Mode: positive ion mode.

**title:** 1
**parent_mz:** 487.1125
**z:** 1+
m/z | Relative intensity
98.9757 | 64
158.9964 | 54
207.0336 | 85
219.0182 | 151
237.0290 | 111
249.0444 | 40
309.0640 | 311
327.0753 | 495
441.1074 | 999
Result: Reads as metal adduct ion. Retention time: 110 s.

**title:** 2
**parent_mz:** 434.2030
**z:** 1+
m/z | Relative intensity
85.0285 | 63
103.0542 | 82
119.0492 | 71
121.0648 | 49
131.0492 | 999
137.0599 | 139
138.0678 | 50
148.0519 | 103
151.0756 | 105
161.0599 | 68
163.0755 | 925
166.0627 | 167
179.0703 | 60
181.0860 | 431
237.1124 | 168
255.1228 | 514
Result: Tentatively COc1cc(C=CCO)ccc1OC(CO)COC1OC(CO)C(O)C(O)C1O or a related isomer (C19H28O10, [M+NH4]+). Retention time: 108 s.
Ranked candidates for C19H28O10 [M+NH4]+: COc1cc(C=CCO)ccc1OC(CO)COC1OC(CO)C(O)C(O)C1O (28%) | COc1cc(C=CCOC(CO)COC2OC(CO)C(O)C(O)C2O)ccc1O (13%) | something else (59%)
Peak assignments: 85.0285 = C4H5O2+ | 103.0542 = C8H7+ | 119.0492 = C8H7O+ | 121.0648 = C8H9O+ | 131.0492 = C9H7O+ | 137.0599 = C8H9O2+ | 148.0519 = C9H8O2+• | 151.0756 = C9H11O2+ | 161.0599 = C10H9O2+ | 163.0755 = C10H11O2+ | 166.0627 = C9H10O3+• | 179.0703 = C10H11O3+ | 181.0860 = C10H13O3+ | 237.1124 = C13H17O4+ | 255.1228 = C13H19O5+

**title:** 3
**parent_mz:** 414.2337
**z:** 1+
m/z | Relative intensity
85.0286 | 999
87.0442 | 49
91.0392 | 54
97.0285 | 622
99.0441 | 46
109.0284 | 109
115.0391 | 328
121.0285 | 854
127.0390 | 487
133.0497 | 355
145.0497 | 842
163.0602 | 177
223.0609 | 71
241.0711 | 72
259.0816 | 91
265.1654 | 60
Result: Tentatively hexyl 6-O-pentopyranosylhexopyranoside, CCCCCCOC1OC(COC2OCC(O)C(O)C2O)C(O)C(O)C1O or a related isomer (C17H32O10, [M+NH4]+). Class: Fatty Acyls. Retention time: 142 s.
Ranked candidates for C17H32O10 [M+NH4]+: hexyl 6-O-pentopyranosylhexopyranoside, CCCCCCOC1OC(COC2OCC(O)C(O)C2O)C(O)C(O)C1O (42%) | 1-Hexanol arabinosylglucoside, CCCCCCOC1OC(COC2OC(CO)C(O)C2O)C(O)C(O)C1O (9%) | something else (49%)
Peak assignments: 85.0286 = C4H5O2+ | 87.0442 = C4H7O2+ | 91.0392 = C3H7O3+ | 97.0285 = C5H5O2+ | 99.0441 = C5H7O2+ | 109.0284 = C6H5O2+ | 115.0391 = C5H7O3+ | 121.0285 = C7H5O2+ | 127.0390 = C6H7O3+ | 133.0497 = C5H9O4+ | 145.0497 = C6H9O4+ | 163.0602 = C6H11O5+ | 223.0609 = C11H11O5+ | 265.1654 = C12H25O6+

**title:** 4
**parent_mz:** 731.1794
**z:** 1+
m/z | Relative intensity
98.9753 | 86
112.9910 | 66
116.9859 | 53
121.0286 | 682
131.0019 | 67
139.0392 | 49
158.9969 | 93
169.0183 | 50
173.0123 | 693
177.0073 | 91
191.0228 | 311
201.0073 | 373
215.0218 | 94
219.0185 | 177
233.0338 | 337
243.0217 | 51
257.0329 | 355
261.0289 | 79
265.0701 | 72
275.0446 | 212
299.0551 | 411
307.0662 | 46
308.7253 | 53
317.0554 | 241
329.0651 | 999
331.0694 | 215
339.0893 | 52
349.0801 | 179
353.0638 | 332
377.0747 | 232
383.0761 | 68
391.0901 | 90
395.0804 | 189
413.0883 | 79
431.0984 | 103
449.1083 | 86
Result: Best ion formula, uncertain: C34H35O18+. A better scan would help confirm this. Retention time: 142 s.

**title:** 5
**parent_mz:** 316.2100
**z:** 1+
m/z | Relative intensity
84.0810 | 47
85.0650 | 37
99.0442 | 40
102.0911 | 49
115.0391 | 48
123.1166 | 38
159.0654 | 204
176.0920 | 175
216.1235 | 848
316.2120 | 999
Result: Small ions: 115.0391 C5H7O3+, 84.0810 C5H10N+. No confident formula. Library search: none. Retention time: 91 s.

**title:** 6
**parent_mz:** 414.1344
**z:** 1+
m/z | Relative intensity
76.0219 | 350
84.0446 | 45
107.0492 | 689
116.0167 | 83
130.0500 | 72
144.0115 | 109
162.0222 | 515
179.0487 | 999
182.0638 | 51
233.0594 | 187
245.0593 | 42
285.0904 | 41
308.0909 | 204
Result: Tentatively S-(4-Hydroxybenzyl)glutathione, NC(CCC(=O)NC(CSCc1ccc(O)cc1)C(=O)NCC(=O)O)C(=O)O or a related isomer (C17H23N3O7S, [M+H]+). Class: Carboxylic acids and derivatives. Retention time: 93 s.
Ranked candidates for C17H23N3O7S [M+H]+: S-(4-Hydroxybenzyl)glutathione, NC(CCC(=O)NC(CSCc1ccc(O)cc1)C(=O)NCC(=O)O)C(=O)O (17%) | NC(CCC(=O)NC(CSCc1ccccc1O)C(=O)NCC(=O)O)C(=O)O (3%) | something else (80%)
Peak assignments: 76.0219 = C2H6NS+ | 84.0446 = C4H6NO+ | 107.0492 = C7H7O+ | 116.0167 = C4H6NOS+ | 130.0500 = C5H8NO3+ | 144.0115 = C5H6NO2S+ | 162.0222 = C5H8NO3S+ | 182.0638 = C9H12NOS+ | 245.0593 = C9H13N2O4S+ | 285.0904 = C12H17N2O4S+ | 308.0909 = C10H18N3O6S+

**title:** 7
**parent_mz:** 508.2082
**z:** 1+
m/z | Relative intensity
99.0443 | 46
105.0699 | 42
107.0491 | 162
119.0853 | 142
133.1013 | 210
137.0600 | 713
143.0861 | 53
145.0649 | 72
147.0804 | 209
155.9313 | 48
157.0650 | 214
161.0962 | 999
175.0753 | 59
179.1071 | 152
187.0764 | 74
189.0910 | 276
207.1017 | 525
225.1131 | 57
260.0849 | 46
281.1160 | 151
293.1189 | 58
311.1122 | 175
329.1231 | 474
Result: Small ions: 143.0861 C11H11+, 133.1013 C10H13+, 119.0853 C9H11+, 107.0491 C7H7O+. Formula candidates: C27H30N3O7+ (98% of fragment height). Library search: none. Retention time: 153 s.

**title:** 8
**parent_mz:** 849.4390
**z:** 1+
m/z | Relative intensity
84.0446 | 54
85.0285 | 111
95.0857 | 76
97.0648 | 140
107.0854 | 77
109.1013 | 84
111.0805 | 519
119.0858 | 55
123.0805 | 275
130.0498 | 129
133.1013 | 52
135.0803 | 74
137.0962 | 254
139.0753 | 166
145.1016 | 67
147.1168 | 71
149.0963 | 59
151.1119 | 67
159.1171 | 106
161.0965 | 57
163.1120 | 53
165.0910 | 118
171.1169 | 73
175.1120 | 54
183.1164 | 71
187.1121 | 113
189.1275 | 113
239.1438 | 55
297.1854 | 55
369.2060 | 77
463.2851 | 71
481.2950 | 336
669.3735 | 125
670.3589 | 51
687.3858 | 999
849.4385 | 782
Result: Neutral losses: C6H10O5 to 687.3858, C6H12O6 to 669.3735. Small ions: 171.1169 C13H15+, 163.1120 C11H15O+, 159.1171 C12H15+, 151.1119 C10H15O+, 149.0963 C10H13O+, 147.1168 C11H15+, 145.1016 C11H13+, 137.0962 C9H13O+, 133.1013 C10H13+, 130.0498 C5H8NO3+, 123.0805 C8H11O+, 119.0858 C9H11+, 111.0805 C7H11O+, 109.1013 C8H13+, 107.0854 C8H11+, 97.0648 C6H9O+, 95.0857 C7H11+, 85.0285 C4H5O2+, 84.0446 C4H6NO+. No confident formula. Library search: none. Retention time: 160 s.

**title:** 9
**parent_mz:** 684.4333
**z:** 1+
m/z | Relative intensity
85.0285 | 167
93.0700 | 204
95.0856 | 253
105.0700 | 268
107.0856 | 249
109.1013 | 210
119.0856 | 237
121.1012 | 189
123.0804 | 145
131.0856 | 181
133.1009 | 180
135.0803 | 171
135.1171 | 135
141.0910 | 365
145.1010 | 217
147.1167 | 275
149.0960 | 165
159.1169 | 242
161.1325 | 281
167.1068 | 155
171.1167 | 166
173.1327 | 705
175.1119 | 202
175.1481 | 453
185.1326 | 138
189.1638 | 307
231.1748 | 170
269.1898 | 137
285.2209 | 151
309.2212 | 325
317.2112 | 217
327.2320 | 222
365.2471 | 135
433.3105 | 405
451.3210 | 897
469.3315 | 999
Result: Likely formula C36H58O11 ([M+NH4]+, ion C36H62NO11+). Retention time: 157 s.
Peak assignments: 85.0285 = C4H5O2+ | 93.0700 = C7H9+ | 95.0856 = C7H11+ | 105.0700 = C8H9+ | 107.0856 = C8H11+ | 109.1013 = C8H13+ | 119.0856 = C9H11+ | 123.0804 = C8H11O+ | 131.0856 = C10H11+ | 133.1009 = C10H13+ | 135.0803 = C9H11O+ | 135.1171 = C10H15+ | 141.0910 = C8H13O2+ | 145.1010 = C11H13+ | 147.1167 = C11H15+ | 149.0960 = C10H13O+ | 159.1169 = C12H15+ | 161.1325 = C12H17+ | 167.1068 = C10H15O2+ | 171.1167 = C13H15+ | 173.1327 = C13H17+ | 175.1119 = C12H15O+ | 175.1481 = C13H19+ | 185.1326 = C14H17+ | 189.1638 = C14H21+ | 231.1748 = C16H23O+ | 269.1898 = C19H25O+ | 285.2209 = C20H29O+ | 309.2212 = C22H29O+ | 317.2112 = C20H29O3+ | 327.2320 = C22H31O2+ | 365.2471 = C25H33O2+

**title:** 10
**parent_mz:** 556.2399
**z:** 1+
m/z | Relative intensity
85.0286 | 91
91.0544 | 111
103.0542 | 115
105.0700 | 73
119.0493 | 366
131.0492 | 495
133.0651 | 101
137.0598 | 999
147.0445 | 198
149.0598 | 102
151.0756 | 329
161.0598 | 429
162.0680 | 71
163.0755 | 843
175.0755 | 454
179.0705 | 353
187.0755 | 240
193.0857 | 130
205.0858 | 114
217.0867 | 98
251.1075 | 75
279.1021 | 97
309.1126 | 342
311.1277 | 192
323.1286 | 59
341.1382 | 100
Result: Tentatively COc1cc(C(OC2OC(CO)C(O)C(O)C2O)C(CO)Oc2ccc(C=CCO)cc2OC)ccc1O or a related isomer (C26H34O12, [M+NH4]+). Retention time: 134 s.
Ranked candidates for C26H34O12 [M+NH4]+: Citrusin A, COc1cc(C=CCO)ccc1OC(CO)C(O)c1ccc(OC2OC(CO)C(O)C(O)C2O)c(OC)c1 (30%) | COc1ccc(C(OC2OC(CO)C(O)C(O)C2O)C(CO)Oc2ccc(C=CCO)cc2OC)cc1O (13%) | COc1cc(C(OC2OC(CO)C(O)C(O)C2O)C(CO)Oc2ccc(C=CCO)cc2OC)ccc1O (11%) | COc1cc(C(O)C(CO)Oc2ccc(C=CCOC3OC(CO)C(O)C(O)C3O)cc2OC)ccc1O (7%) | COc1cc(C(O)C(COC2OC(CO)C(O)C(O)C2O)Oc2ccc(C=CCO)cc2OC)ccc1O (7%) | something else (32%)
Peak assignments: 85.0286 = C4H5O2+ | 91.0544 = C7H7+ | 103.0542 = C8H7+ | 105.0700 = C8H9+ | 119.0493 = C8H7O+ | 131.0492 = C9H7O+ | 133.0651 = C9H9O+ | 137.0598 = C8H9O2+ | 147.0445 = C9H7O2+ | 149.0598 = C9H9O2+ | 151.0756 = C9H11O2+ | 161.0598 = C10H9O2+ | 163.0755 = C10H11O2+ | 175.0755 = C11H11O2+ | 179.0705 = C10H11O3+ | 187.0755 = C12H11O2+ | 193.0857 = C11H13O3+ | 205.0858 = C12H13O3+ | 217.0867 = C13H13O3+ | 251.1075 = C17H15O2+ | 279.1021 = C18H15O3+

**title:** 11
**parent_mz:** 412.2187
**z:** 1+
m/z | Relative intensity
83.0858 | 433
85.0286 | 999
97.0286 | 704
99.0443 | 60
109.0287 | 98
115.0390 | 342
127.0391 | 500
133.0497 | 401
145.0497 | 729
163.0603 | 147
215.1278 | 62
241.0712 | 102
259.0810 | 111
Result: Likely 3-Hexenylvicianoside, CCC=CCCOC1OC(COC2OCC(O)C(O)C2O)C(O)C(O)C1O or a close isomer (C17H30O10, [M+NH4]+). Class: Fatty Acyls. Retention time: 136 s.
Ranked candidates for C17H30O10 [M+NH4]+: 3-Hexenylvicianoside, CCC=CCCOC1OC(COC2OCC(O)C(O)C2O)C(O)C(O)C1O (40%) | CCC=CCCOC1OC(COC2OC(CO)C(O)C2O)C(O)C(O)C1O (9%) | CCC=CCCOC1OC(COC2OCC(O)(CO)C2O)C(O)C(O)C1O (4%) | something else (47%)
Peak assignments: 83.0858 = C6H11+ | 85.0286 = C4H5O2+ | 97.0286 = C5H5O2+ | 99.0443 = C5H7O2+ | 109.0287 = C6H5O2+ | 115.0390 = C5H7O3+ | 127.0391 = C6H7O3+ | 133.0497 = C5H9O4+ | 145.0497 = C6H9O4+ | 163.0603 = C6H11O5+ | 215.1278 = C11H19O4+

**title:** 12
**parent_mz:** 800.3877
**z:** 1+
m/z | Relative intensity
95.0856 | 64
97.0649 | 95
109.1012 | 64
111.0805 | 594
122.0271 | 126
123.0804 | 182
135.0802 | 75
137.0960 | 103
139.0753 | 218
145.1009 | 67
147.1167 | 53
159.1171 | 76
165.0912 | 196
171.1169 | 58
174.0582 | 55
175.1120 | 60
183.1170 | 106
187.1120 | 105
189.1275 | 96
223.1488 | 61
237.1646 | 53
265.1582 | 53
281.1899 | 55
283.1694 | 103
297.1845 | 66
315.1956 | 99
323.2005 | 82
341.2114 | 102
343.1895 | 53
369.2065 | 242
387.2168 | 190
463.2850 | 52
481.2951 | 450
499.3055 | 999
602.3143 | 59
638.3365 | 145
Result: Likely formula C39H61NO14S ([M+H]+, ion C39H62NO14S+). Class: Steroids and steroid derivatives. Retention time: 161 s.
Ranked candidates for C39H61NO14S [M+H]+: CC1(C)C(=O)C(OC2OC(CO)C(O)C(O)C2O)CC2C1=CCC1C2(C)C(=O)CC2(C)C(C(C)(O)C(=O)CC(SCC(N)C(=O)O)C(C)(C)O)C(O)CC12C (in silico) (14%) | something else (86%)
Peak assignments: 95.0856 = C7H11+ | 97.0649 = C6H9O+ | 109.1012 = C8H13+ | 111.0805 = C7H11O+ | 122.0271 = C3H8NO2S+ | 123.0804 = C8H11O+ | 135.0802 = C9H11O+ | 137.0960 = C9H13O+ | 139.0753 = C8H11O2+ | 145.1009 = C11H13+ | 147.1167 = C11H15+ | 159.1171 = C12H15+ | 165.0912 = C10H13O2+ | 171.1169 = C13H15+ | 174.0582 = C7H12NO2S+ | 175.1120 = C12H15O+ | 183.1170 = C14H15+ | 187.1120 = C13H15O+ | 189.1275 = C13H17O+ | 223.1488 = C17H19+ | 237.1646 = C18H21+ | 265.1582 = C19H21O+ | 281.1899 = C20H25O+ | 283.1694 = C19H23O2+ | 297.1845 = C20H25O2+ | 315.1956 = C20H27O3+ | 323.2005 = C22H27O2+ | 341.2114 = C22H29O3+ | 343.1895 = C21H27O4+ | 369.2065 = C23H29O4+ | 387.2168 = C23H31O5+ | 463.2850 = C30H39O4+ | 481.2951 = C30H41O5+ | 499.3055 = C30H43O6+ | 638.3365 = C33H52NO9S+

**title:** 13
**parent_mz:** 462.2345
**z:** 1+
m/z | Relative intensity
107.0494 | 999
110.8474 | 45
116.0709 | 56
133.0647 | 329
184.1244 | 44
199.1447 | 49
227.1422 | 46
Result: Best ion formula, uncertain: C21H36NO10+. Retention time: 116 s.
Peak assignments: 107.0494 = C7H7O+ | 116.0709 = C5H10NO2+ | 133.0647 = C9H9O+

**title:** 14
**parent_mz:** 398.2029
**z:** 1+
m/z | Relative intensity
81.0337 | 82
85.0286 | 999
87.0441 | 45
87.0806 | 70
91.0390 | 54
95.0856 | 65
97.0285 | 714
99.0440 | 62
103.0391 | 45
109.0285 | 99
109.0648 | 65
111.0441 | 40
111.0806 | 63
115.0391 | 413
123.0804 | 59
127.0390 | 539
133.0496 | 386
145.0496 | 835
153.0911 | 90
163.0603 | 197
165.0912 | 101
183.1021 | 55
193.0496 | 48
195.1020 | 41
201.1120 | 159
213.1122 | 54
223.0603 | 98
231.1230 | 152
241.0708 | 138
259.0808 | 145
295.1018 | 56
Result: Tentatively C=C(C)CCOC1OC(COC2OCC(O)C(O)C2O)C(O)C(O)C1O or a related isomer (C16H28O10, [M+NH4]+). Class: Fatty Acyls. Retention time: 107 s.
Ranked candidates for C16H28O10 [M+NH4]+: C=C(C)CCOC1OC(COC2OCC(O)C(O)C2O)C(O)C(O)C1O (8%) | C=C(C)CCOC1OC(COC2OC(CO)C(O)C2O)C(O)C(O)C1O (5%) | CCC=CCOC1OC(COC2OCC(O)C(O)C2O)C(O)C(O)C1O (5%) | something else (82%)
Peak assignments: 81.0337 = C5H5O+ | 85.0286 = C4H5O2+ | 87.0441 = C4H7O2+ | 87.0806 = C5H11O+ | 91.0390 = C3H7O3+ | 95.0856 = C7H11+ | 97.0285 = C5H5O2+ | 99.0440 = C5H7O2+ | 103.0391 = C4H7O3+ | 109.0285 = C6H5O2+ | 109.0648 = C7H9O+ | 111.0441 = C6H7O2+ | 111.0806 = C7H11O+ | 115.0391 = C5H7O3+ | 123.0804 = C8H11O+ | 127.0390 = C6H7O3+ | 133.0496 = C5H9O4+ | 145.0496 = C6H9O4+ | 153.0911 = C9H13O2+ | 163.0603 = C6H11O5+ | 165.0912 = C10H13O2+ | 183.1021 = C10H15O3+ | 193.0496 = C10H9O4+ | 195.1020 = C11H15O3+ | 201.1120 = C10H17O4+ | 213.1122 = C11H17O4+ | 231.1230 = C11H19O5+ | 295.1018 = C11H19O9+

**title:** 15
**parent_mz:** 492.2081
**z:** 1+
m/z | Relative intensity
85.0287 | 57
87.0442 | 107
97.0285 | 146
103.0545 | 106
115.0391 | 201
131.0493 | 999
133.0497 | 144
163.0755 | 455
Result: Tentatively COc1cc(C=CCO)ccc1OC1OC(COC2OCC(O)(CO)C2O)C(O)C(O)C1O or a related isomer (C21H30O12, [M+NH4]+). Retention time: 103 s.
Ranked candidates for C21H30O12 [M+NH4]+: COc1cc(C=CCO)ccc1OC1OC(CO)C(O)C(OC2OCC(O)(CO)C2O)C1O (6%) | COc1cc(C=CCOC2OC(COC3OCC(O)(CO)C3O)C(O)C(O)C2O)ccc1O (4%) | COc1cc(C=CCO)ccc1OC1OC(COC2OCC(O)(CO)C2O)C(O)C(O)C1O (4%) | something else (86%)
Peak assignments: 85.0287 = C4H5O2+ | 87.0442 = C4H7O2+ | 97.0285 = C5H5O2+ | 103.0545 = C8H7+ | 115.0391 = C5H7O3+ | 131.0493 = C9H7O+ | 133.0497 = C5H9O4+ | 163.0755 = C10H11O2+

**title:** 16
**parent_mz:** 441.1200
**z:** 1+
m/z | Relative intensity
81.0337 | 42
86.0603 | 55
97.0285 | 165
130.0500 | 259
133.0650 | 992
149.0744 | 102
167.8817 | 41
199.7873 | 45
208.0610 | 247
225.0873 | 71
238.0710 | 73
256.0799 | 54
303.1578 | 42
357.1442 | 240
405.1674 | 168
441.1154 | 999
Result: Small ions: 130.0500 C5H8NO3+, 97.0285 C5H5O2+, 86.0603 C4H8NO+. No confident formula. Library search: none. Retention time: 91 s.

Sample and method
Organism or sample type: Cucumis melo
Mass spectrometer: Q Exactive
Preparation in this study: Melon root extracts analysed by LC-MS/MS on a Q Exactive; root sections start, middle and end sampled 5 days after bacterization.
Study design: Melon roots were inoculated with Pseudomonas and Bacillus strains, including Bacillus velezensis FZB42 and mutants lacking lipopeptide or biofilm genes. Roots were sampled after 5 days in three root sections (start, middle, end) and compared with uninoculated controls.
Material: root, start section
Treatment: uninoculated control
Time: 5 days
Data set: bacterized roots
Keywords: Bacterized melon roots
